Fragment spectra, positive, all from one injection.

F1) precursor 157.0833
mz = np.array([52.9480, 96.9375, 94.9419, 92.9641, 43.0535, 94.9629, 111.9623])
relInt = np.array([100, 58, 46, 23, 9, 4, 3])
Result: Reads as inorganic or metal-containing ion. (p = 0.80).

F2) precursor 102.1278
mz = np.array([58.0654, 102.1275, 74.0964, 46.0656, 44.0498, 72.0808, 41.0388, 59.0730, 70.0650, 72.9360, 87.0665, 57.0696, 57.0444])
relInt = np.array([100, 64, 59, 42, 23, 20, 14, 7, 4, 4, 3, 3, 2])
label = ["C3H8N+ (C3H8 lost)", "precursor", "C4H12N+ (C2H4 lost)", "C2H8N+ (C4H8 lost)", "C2H6N+ (C4H10 lost)", "C4H10N+ (C2H6 lost)", "C3H5+ (C3H11N lost)", "", "", "", "", "", ""]
Result: [M+H]+ of C6H15N, probably Triethylamine, CCN(CC)CC. Likely class: Organonitrogen compounds. (p = 0.80).
Candidates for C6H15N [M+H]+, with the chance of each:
- Triethylamine, CCN(CC)CC 0.80
- none of these 0.20

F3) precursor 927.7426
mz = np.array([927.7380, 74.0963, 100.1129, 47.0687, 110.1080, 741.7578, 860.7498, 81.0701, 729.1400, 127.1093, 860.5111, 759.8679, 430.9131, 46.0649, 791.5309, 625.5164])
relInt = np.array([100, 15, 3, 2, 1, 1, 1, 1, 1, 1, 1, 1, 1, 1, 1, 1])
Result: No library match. No formula scored well. Low-mass fragments fit 81.0701 C6H9+, 74.0963 C4H12N+.

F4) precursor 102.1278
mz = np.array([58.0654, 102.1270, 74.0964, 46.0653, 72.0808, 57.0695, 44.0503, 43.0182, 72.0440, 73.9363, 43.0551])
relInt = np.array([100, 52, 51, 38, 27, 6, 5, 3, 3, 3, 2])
label = ["C3H8N+ (C3H8 lost)", "precursor", "C4H12N+ (C2H4 lost)", "C2H8N+ (C4H8 lost)", "C4H10N+ (C2H6 lost)", "C4H9+ (C2H7N lost)", "C2H6N+ (C4H10 lost)", "", "", "", ""]
Result: [M+H]+ of C6H15N, probably Triethylamine, CCN(CC)CC. Likely class: Organonitrogen compounds. (p = 0.80).
Candidates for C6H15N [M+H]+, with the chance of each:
- Triethylamine, CCN(CC)CC 0.80
- none of these 0.20

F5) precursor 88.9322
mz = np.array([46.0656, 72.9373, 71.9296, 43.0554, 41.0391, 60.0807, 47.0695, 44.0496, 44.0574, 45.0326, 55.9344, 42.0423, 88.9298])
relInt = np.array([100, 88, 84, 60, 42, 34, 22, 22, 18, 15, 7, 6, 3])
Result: Probably not a sample metabolite as such: iron adduct ion, FeHO2+. (p = 0.97).

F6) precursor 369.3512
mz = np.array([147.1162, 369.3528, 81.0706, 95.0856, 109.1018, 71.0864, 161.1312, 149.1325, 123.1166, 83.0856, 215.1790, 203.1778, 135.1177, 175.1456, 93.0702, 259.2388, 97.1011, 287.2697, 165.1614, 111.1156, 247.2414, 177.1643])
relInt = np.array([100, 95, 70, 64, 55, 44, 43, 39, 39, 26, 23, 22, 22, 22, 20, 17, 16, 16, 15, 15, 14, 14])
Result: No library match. No formula scored well. Low-mass fragments fit 149.1325 C11H17+, 147.1162 C11H15+, 123.1166 C9H15+, 97.1011 C7H13+, 95.0856 C7H11+, 93.0702 C7H9+, 83.0856 C6H11+.

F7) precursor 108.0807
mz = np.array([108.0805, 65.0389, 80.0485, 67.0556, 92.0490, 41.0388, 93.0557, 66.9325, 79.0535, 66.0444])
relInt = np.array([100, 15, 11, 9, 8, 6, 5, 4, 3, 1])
label = ["precursor", "C5H5+ (C2H5N lost)", "C5H6N+ (C2H4 lost)", "", "C6H6N+ (CH4 lost)", "C3H5+ (C4H5N lost)", "", "", "C6H7+ (CH3N lost)", ""]
Result: Best ion formula, uncertain: C7H10N+. This spectrum alone may not be enough to confirm it. (p = 0.84).

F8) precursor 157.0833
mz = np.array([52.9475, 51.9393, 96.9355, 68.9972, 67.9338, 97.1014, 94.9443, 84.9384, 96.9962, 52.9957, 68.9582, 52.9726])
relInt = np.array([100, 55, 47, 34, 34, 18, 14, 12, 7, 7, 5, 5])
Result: Reads as inorganic or metal-containing ion. (p = 0.80).

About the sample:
Organism: Homo sapiens
MS platform: 6545 Q-TOF LC/MS
Dataset: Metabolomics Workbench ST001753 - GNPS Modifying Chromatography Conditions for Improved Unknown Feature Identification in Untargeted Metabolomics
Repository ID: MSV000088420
